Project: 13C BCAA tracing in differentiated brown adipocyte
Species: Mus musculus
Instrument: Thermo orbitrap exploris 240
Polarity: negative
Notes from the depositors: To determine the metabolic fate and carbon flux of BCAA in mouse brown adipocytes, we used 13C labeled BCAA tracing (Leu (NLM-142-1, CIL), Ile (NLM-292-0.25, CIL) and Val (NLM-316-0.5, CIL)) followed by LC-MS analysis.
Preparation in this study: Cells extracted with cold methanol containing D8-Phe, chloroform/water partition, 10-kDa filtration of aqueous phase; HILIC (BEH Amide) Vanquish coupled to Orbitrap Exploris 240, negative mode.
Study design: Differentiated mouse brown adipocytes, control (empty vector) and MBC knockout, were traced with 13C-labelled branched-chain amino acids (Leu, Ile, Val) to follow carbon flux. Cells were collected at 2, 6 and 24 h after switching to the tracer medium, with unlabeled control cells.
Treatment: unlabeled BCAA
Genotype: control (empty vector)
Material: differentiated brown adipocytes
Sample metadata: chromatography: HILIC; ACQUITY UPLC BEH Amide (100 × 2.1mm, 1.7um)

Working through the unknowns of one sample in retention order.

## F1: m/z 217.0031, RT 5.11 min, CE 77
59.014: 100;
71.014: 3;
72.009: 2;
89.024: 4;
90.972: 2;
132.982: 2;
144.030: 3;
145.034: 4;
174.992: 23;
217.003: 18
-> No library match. Ranked ion formulas (unconfirmed): C4H11O6P2- (50% of fragment height). By mass alone: 59.014 C2H3O2-. The spectrum may be mixed.

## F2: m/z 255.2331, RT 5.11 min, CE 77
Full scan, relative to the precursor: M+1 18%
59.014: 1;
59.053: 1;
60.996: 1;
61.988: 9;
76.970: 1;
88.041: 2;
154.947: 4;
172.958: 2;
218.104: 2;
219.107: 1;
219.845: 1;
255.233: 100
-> Ion formula C16H31O2-; adduct and structure open.

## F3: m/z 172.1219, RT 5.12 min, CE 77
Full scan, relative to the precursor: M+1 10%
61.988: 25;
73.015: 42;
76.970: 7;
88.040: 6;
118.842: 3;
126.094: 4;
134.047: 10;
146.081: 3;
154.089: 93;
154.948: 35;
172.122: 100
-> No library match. No confident formula.

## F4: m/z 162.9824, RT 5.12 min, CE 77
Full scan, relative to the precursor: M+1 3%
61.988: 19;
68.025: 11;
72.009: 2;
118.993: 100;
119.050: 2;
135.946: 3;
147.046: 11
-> Tentative composition C3F5O2-.
Peaks: 118.993 C2F5- (CO2 lost)

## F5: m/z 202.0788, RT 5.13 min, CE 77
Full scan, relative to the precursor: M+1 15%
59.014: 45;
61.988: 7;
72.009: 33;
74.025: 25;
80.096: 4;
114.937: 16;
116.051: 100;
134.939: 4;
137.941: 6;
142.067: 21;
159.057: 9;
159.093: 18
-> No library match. No confident formula.

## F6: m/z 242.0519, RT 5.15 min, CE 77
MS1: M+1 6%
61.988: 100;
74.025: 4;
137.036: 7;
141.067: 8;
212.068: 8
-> Tentative composition C6H12NO9-. This scan alone may not settle the call.

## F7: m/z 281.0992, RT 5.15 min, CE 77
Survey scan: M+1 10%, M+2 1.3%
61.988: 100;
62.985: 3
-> Tentative composition C9H17N2O8-.

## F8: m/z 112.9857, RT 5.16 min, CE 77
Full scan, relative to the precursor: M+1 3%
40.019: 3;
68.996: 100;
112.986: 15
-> [M-H]- of C2HF3O2, probably Trifluoroacetic acid, O=C(O)C(F)(F)F.
Candidates for C2HF3O2 [M-H]-, with the chance of each: Trifluoroacetic acid, O=C(O)C(F)(F)F, p=82%; other, p=18%
Peaks: 112.986 precursor; 68.996 CF3- (CO2 lost)

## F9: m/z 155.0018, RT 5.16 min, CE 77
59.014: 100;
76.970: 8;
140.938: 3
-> Tentative composition C3H7O5S-. This scan alone may not settle the call.
Peaks: 76.970 CHO2S- (C2H6O3 lost); 59.014 C2H3O2- (CH4O3S lost)

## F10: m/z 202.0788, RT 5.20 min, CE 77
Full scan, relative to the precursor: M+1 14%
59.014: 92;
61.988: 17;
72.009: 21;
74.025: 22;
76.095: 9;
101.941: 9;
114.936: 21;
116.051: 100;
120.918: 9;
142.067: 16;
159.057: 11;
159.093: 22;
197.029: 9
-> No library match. No confident formula.

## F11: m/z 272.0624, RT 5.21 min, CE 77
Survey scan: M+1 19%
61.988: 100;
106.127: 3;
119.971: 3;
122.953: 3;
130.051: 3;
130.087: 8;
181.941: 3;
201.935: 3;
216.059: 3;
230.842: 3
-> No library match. Ranked ion formulas (unconfirmed): C7H14NO10- (55% of fragment height).

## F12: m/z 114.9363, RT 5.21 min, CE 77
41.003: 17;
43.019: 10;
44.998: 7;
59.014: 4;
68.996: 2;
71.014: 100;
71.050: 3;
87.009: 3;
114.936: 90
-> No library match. No confident formula. The spectrum may be mixed.

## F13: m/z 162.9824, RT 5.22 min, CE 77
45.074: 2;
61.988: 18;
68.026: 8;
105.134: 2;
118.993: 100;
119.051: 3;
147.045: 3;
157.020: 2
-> Tentative composition C3F5O2-.
Peaks: 118.993 C2F5- (CO2 lost)

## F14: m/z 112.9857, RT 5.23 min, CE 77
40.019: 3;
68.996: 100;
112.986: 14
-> [M-H]- of C2HF3O2, probably Trifluoroacetic acid, O=C(O)C(F)(F)F. Likely class: Carboxylic acids and derivatives.
Candidates for C2HF3O2 [M-H]-, with the chance of each: Trifluoroacetic acid, O=C(O)C(F)(F)F, p=82%; other, p=18%
Peaks: 112.986 precursor; 68.996 CF3- (CO2 lost)

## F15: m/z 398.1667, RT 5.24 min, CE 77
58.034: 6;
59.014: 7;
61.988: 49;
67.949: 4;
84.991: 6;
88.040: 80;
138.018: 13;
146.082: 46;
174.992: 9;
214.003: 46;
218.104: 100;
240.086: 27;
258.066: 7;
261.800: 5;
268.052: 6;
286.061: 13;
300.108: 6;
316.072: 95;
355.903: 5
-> Tentative composition C15H28NO11-.
Peaks: 218.104 C9H16NO5-; 146.082 C6H12NO3-; 88.040 C3H6NO2-; 59.014 C2H3O2-
